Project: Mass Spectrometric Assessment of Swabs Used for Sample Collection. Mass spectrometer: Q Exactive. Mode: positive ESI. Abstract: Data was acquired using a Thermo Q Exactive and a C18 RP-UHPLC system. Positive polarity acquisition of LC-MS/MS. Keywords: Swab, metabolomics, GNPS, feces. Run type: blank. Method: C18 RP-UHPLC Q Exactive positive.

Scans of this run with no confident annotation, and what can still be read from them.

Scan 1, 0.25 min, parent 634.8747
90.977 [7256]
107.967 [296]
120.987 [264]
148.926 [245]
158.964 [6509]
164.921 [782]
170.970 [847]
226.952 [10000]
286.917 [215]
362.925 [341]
Likely inorganic or metal-containing ion. Estimated probability 0.80.

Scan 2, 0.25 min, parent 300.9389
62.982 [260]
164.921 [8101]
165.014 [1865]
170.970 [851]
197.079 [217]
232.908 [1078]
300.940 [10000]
Likely inorganic or metal-containing ion. Estimated probability 0.80.

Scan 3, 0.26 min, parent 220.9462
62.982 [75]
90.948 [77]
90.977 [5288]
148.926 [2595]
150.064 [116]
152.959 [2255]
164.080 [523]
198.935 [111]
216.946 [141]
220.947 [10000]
Likely inorganic or metal-containing ion. Estimated probability 0.80.

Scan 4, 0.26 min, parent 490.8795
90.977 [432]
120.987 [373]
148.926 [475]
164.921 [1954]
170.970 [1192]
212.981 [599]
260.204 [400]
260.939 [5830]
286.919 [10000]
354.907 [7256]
Likely inorganic or metal-containing ion. Estimated probability 0.80.

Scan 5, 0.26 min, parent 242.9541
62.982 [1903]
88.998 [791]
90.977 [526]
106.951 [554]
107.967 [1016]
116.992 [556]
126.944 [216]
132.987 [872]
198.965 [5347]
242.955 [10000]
Likely inorganic or metal-containing ion. Estimated probability 0.80.

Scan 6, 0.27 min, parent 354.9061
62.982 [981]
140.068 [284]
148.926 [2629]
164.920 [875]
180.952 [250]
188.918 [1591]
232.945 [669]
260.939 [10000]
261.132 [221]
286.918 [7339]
Likely inorganic or metal-containing ion. Estimated probability 0.80.

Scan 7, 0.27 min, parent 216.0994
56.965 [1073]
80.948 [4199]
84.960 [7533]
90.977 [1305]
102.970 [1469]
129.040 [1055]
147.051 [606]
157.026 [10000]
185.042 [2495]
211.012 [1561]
Tentative composition C11H15NNaO2+. A better scan would help confirm this.

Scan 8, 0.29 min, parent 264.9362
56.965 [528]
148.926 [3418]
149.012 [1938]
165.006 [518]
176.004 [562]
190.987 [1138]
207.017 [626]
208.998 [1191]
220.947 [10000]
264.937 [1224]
Likely inorganic or metal-containing ion. Estimated probability 0.80.

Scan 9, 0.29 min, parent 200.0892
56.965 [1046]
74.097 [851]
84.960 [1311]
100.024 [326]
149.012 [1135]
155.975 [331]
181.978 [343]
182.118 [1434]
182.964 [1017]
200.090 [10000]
Ion formula C7H15NNaO4+; adduct and structure open. This ion alone may not settle the call.

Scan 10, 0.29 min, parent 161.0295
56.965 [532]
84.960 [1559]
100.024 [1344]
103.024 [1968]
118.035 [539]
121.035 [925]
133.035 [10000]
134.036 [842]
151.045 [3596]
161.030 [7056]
Likely magnesium adduct ion: MgC4H9O5+. A better scan would help confirm this. Estimated probability 0.92.

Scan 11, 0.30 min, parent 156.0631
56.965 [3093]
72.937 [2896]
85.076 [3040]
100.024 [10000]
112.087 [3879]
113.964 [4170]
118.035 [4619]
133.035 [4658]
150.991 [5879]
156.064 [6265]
Unknown.

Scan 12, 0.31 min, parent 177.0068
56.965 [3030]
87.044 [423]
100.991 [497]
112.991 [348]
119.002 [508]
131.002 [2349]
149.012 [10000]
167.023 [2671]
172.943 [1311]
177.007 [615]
Likely calcium adduct ion: CaC4H9O5+. Estimated probability 0.97.

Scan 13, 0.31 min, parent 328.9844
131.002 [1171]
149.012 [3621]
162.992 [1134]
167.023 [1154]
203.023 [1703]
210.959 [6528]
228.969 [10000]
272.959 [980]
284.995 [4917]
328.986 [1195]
Likely metal adduct ion. Estimated probability 0.56.

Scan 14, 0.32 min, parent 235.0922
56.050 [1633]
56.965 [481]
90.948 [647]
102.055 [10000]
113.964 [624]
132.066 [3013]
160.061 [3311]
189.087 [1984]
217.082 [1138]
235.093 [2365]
Likely Ethylenediaminetriacetic acid, O=C(O)CNCCN(CC(=O)O)CC(=O)O (C8H14N2O6, [M+H]+). Class: Carboxylic acids and derivatives. Estimated probability 0.70.
Assigned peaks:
- 56.050 = C3H6N+
- 102.055 = C4H8NO2+
- 132.066 = C5H10NO3+
- 160.061 = C6H10NO4+
- 189.087 = C7H13N2O4+
- 217.082 = C8H13N2O5+
- 235.093 = C8H15N2O6+ precursor
Candidates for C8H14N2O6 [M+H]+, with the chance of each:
- 70% Ethylenediaminetriacetic acid, O=C(O)CNCCN(CC(=O)O)CC(=O)O
- 30% something else

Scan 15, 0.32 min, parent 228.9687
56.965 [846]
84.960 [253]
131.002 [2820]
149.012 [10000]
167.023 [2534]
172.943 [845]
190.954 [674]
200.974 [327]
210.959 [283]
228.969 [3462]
Likely metal adduct ion. Estimated probability 0.56.

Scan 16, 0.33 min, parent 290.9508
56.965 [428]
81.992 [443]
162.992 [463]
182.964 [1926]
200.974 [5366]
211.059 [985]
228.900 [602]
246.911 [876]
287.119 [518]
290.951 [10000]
Likely inorganic or metal-containing ion. Estimated probability 0.80.

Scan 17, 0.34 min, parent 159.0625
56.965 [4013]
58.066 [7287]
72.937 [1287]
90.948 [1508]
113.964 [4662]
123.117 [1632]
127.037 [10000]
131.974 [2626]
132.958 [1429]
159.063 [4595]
Losses from the precursor: CH4O to 127.037.

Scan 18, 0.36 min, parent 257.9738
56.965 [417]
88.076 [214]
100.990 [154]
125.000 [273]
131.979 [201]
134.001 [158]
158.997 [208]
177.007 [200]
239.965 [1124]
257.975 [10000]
Likely calcium adduct ion: CaC7H8NO5S+. Estimated probability 0.60.

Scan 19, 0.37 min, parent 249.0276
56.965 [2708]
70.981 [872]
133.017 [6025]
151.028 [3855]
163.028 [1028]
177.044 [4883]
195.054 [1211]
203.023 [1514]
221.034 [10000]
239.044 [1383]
Likely calcium adduct ion: CaC7H13O7+. Estimated probability 0.90.

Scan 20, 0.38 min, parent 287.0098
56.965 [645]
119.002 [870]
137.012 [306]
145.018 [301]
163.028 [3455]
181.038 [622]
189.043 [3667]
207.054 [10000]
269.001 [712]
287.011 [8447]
Likely metal adduct ion. Estimated probability 0.62.

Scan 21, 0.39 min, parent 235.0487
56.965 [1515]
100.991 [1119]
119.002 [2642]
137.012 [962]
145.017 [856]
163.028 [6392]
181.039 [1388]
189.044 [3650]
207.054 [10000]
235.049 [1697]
Likely metal adduct ion. Estimated probability 0.90.

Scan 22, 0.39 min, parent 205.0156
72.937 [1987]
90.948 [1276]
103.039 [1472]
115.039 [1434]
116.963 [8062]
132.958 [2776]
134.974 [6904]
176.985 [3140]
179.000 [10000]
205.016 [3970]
Likely iron adduct ion: FeC6H13O4+. Estimated probability 0.93.

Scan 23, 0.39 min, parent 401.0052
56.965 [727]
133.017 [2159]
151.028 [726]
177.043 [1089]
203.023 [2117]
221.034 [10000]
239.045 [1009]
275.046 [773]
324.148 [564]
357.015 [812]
Likely metal adduct ion. Estimated probability 0.55.

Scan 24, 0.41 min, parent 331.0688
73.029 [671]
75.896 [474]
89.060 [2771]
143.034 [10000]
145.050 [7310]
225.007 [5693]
Likely formula C10H18O10S ([M+H]+, ion C10H19O10S+). Estimated probability 0.88.
Assigned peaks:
- 73.029 = C3H5O2+
- 89.060 = C4H9O2+
- 143.034 = C6H7O4+
- 145.050 = C6H9O4+
- 225.007 = C6H9O7S+
Candidates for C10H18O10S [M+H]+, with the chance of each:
- 26% O=C(CC(C(=O)O)S(=O)(=O)O)OCCOCCOCCO
- 13% O=C(O)CC(C(=O)OCCOCCOCCO)S(=O)(=O)O (in silico)
- 61% something else

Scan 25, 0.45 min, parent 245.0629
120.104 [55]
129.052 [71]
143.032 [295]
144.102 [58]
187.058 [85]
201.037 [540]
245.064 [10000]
Tentative composition C8H14NaO7+. Estimated probability 0.65.
Assigned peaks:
- 129.052 = C4H10NaO3+
- 143.032 = C4H8NaO4+
- 187.058 = C6H12NaO5+
- 201.037 = C6H10NaO6+
- 245.064 = C8H14NaO7+ precursor

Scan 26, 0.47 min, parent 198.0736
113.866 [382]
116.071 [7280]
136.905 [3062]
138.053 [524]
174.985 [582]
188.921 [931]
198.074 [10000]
Likely formula C7H13NO4 ([M+Na]+, ion C7H13NNaO4+). This ion alone may not settle the call. Estimated probability 0.87.
Assigned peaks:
- 116.071 = C5H10NO2+
- 138.053 = C5H9NNaO2+
- 198.074 = C7H13NNaO4+ precursor

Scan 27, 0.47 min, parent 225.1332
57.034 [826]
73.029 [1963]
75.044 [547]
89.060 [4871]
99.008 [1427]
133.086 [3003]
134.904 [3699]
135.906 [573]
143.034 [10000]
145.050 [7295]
Tentative composition C9H21O6+. This spectrum alone may not be enough to confirm it. Estimated probability 0.80.
Assigned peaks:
- 57.034 = C3H5O+
- 73.029 = C3H5O2+
- 75.044 = C3H7O2+
- 89.060 = C4H9O2+
- 99.008 = C4H3O3+
- 145.050 = C6H9O4+
Candidates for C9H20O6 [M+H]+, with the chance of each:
- 16% 3-[2-[2-(2-hydroxyethoxy)ethoxy]ethoxy]propane-1,2-diol, OCCOCCOCCOCC(O)CO
- 6% OCCOCCOCC(O)COCCO
- 3% 2-[2,3-bis(2-hydroxyethoxy)propoxy]ethanol, OCCOCC(COCCO)OCCO
- 75% something else

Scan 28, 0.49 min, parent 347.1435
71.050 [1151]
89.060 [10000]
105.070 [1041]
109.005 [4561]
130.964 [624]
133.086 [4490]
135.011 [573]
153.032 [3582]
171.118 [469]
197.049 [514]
Small ions: 105.070 C8H9+, 89.060 C4H9O2+, 71.050 C4H7O+. Often a marker: 89.060 (polyethylene glycol unit); isomers are possible.

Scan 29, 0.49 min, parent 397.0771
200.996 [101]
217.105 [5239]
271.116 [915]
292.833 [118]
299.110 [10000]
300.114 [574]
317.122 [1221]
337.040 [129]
Tentative composition C12H22NaO11S+. Estimated probability 0.50.
Assigned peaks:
- 217.105 = C8H18NaO5+
- 271.116 = C11H20NaO6+
- 299.110 = C12H20NaO7+
- 317.122 = C12H22NaO8+
Candidates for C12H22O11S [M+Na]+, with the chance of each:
- 10% O=C(O)CC(C(=O)OCCOCCOCCOCCO)S(=O)(=O)O (in silico)
- 90% something else

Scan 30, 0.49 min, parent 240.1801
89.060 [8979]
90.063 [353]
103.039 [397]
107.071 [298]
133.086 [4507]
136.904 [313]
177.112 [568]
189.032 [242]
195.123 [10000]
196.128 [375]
Likely 3,6,9,12-Tetraoxatetradecan-1-ol, CCOCCOCCOCCOCCO (C10H22O5, [M+NH4]+). Class: Organooxygen compounds. Estimated probability 0.73.
Assigned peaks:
- 89.060 = C4H9O2+
- 195.123 = C8H19O5+
Candidates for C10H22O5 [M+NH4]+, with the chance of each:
- 73% 3,6,9,12-Tetraoxatetradecan-1-ol, CCOCCOCCOCCOCCO
- 27% something else

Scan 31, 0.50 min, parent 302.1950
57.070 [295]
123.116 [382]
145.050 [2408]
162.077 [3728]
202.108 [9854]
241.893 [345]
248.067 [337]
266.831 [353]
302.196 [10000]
Likely CC1(C)CC(O)CC(C)(C)N1CCOC(=O)CCC(=O)O (C15H27NO5, [M+H]+). Estimated probability 0.73.
Assigned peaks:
- 145.050 = C6H9O4+
- 162.077 = C6H12NO4+
- 202.108 = C9H16NO4+
- 302.196 = C15H28NO5+ precursor
Candidates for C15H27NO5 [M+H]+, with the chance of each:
- 73% CC1(C)CC(O)CC(C)(C)N1CCOC(=O)CCC(=O)O
- 27% something else

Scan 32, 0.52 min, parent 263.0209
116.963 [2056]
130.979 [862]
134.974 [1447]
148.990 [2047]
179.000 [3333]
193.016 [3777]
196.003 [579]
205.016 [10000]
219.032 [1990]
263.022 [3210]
Likely iron adduct ion: FeC8H15O6+. Estimated probability 0.93.

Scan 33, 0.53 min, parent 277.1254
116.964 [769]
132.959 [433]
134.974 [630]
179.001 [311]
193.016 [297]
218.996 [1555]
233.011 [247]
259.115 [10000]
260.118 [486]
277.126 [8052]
Likely formula C10H22O7 ([M+Na]+, ion C10H22NaO7+). A better scan would help confirm this. Estimated probability 0.81.
Assigned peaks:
- 259.115 = C10H20NaO6+
- 277.126 = C10H22NaO7+ precursor

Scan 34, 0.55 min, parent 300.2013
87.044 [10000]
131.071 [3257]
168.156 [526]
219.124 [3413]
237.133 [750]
[M+NH4]+ of C12H26O7; a weak lead is Hexaethylene glycol, OCCOCCOCCOCCOCCOCCO or something close to it. Estimated probability 0.61.
Assigned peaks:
- 87.044 = C4H7O2+
- 131.071 = C6H11O3+
- 219.124 = C10H19O5+
- 237.133 = C10H21O6+
Candidates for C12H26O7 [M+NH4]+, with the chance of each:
- 30% Hexaethylene glycol, OCCOCCOCCOCCOCCOCCO
- 70% something else
